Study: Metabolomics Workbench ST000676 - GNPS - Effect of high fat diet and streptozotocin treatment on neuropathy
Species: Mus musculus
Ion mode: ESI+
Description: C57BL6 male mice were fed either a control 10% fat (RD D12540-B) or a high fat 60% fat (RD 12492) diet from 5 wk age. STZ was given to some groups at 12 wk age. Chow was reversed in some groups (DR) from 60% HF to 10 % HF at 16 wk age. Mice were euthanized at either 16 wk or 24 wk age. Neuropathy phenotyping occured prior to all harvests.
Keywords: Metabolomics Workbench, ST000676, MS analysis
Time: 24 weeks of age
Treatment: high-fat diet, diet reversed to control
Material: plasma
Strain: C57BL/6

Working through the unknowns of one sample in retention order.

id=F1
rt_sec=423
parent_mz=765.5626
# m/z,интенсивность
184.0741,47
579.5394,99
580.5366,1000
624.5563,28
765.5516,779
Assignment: Tentative composition C44H79NO7P+. What was isolated is the M+1 isotope of that ion.

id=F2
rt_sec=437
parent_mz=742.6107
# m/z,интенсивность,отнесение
120.9664,9,
164.0086,52,
184.0732,256,C5H15NO4P+
429.2362,9,
579.5369,95,
601.5173,122,
699.4907,159,
740.2546,14,
742.6043,1000,C43H85NO6P+ (precursor)
Assignment: Tentative composition C43H85NO6P+. Another ion of the same compound would help confirm this.

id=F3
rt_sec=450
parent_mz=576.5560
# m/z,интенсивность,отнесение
89.0565,15,
133.0856,25,
177.1133,18,
195.1233,190,C8H19O5+
207.1035,15,
279.1571,31,
280.1617,27,
281.1676,17,
377.3322,28,
576.5547,1000,C34H74NO5+ (precursor)
Assignment: Ion C34H74NO5+, likely [M+NH4]+ of C34H70O5; structure open.
Ranked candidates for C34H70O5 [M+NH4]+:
  CCCCCCCCCCCCCCCCCCCCCCCCCCOCCOCCOCCOCCO (in silico) 0.17
  CCCCCCCCCCCCCOCCOCCOCCOCCOCCCCCCCCCCCCC 0.07
  something else 0.76

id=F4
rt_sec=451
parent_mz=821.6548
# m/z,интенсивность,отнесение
638.5873,106,
762.5820,198,C43H82NNaO6P+
763.6082,12,
821.6546,1000,C46H91N2NaO6P+ (precursor)
Assignment: Likely the lipid SM 41:2;O2 (C46H91N2O6P, [M+Na]+).

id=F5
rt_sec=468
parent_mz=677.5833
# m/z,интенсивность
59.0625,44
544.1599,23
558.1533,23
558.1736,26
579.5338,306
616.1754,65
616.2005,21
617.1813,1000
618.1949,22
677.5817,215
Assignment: Composition C41H77N2O5+; not identified further. Another ion of the same compound would help confirm this. Some main peaks are unassigned, so the spectrum may be mixed.

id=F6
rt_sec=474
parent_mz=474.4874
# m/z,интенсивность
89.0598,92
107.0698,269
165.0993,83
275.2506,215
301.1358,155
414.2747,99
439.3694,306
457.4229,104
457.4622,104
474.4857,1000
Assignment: Tentative composition C29H64NO3+. A better scan would help confirm this.

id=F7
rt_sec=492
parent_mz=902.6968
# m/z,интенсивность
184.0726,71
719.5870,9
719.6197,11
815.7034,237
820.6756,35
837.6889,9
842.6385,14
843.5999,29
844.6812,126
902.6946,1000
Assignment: Tentatively the lipid PC O-44:5 (C52H96NO7P, [M+Na]+). What was isolated is the M+2 isotope of that ion.

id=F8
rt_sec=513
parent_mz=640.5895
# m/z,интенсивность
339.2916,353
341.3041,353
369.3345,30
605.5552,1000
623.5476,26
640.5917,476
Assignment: Composition C39H78NO5+; not identified further.

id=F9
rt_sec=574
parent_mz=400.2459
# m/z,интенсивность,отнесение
88.1126,1000,C5H14N+
102.1278,68,C6H16N+
238.9496,68,
318.1118,52,
339.9674,54,
365.3390,105,
382.3222,84,
383.2429,54,
383.3541,102,
400.2487,711,C22H35NNaO4+ (precursor)
Assignment: Ion C22H35NNaO4+, likely [M+Na]+ of C22H35NO4; structure open. Likely class: Benzene and substituted derivatives. Another ion of the same compound would help confirm this.

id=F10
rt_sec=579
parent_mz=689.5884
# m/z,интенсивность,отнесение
189.1640,16,C14H21+
205.1624,22,
303.2374,16,
319.2316,18,
321.2447,111,
368.3415,12,
369.3520,336,C27H45+
411.2564,13,
591.5005,21,
689.5870,1000,C47H77O3+ (precursor)
Assignment: Tentative composition C47H77O3+. Another ion of the same compound would help confirm this.

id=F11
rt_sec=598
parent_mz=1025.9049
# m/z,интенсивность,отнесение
184.0720,109,C5H15NO4P+
685.4749,5,
769.6605,33,
1025.9015,1000,C61H122N2O7P+ (precursor)
Assignment: [M]+ of C61H122N2O7P; a weak lead is CCCCCCCCCCCCCC=CC(OC(=O)CCCCCCCCCCCCC)C(COP(=O)(O)OCC[N+](C)(C)C)NC(=O)CCCCCCCCCCCCCCCCCCCCCCC or something close to it. Likely class: Organonitrogen compounds.

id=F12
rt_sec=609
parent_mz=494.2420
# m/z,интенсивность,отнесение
102.1277,349,C6H16N+
103.1308,182,
104.1338,39,
167.9915,108,
277.2162,80,C18H29O2+
295.2256,31,
325.2220,103,
413.0999,37,
476.2316,896,C26H38NO3S2+
494.2404,1000,C26H40NO4S2+ (precursor)
Assignment: Tentative composition C26H40NO4S2+.

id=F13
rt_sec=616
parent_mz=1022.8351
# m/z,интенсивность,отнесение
649.5210,24,C41H70NaO4+
675.5288,14,C43H72NaO4+
677.5518,127,C43H74NaO4+
723.5414,13,C43H74NNaO6+•
877.7302,31,C55H98NaO6+
878.7232,24,C54H97NNaO6+
917.8366,15,
927.7473,18,
1005.7905,39,
1022.8210,1000,
Assignment: Tentative composition C62H113NNaO8+. Another ion of the same compound would help confirm this.

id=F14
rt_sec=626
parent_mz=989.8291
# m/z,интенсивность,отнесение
59.0624,39,
88.1121,431,C5H14N+
89.1167,45,
904.7375,116,C58H98NO6+
904.7777,53,C59H102NO5+
907.7742,264,C59H103O6+
929.7463,892,C60H99NO6+•
930.7410,41,
931.7714,349,C61H103O6+
989.8434,1000,
Assignment: Tentative composition C63H109N2O6+. Another ion of the same compound would help confirm this.

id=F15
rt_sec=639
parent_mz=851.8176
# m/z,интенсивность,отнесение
550.4911,20,
551.5053,229,C35H67O4+
552.5093,422,
577.5206,501,
578.5246,1000,
580.5391,23,
Assignment: Tentative composition C53H107N2O5+. Another ion of the same compound would help confirm this.

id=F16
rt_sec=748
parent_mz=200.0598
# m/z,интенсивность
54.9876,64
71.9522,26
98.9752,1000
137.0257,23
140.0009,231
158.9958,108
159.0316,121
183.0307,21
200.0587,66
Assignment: Probably not a sample metabolite as such: calcium adduct ion, CaC7H14NO3+.
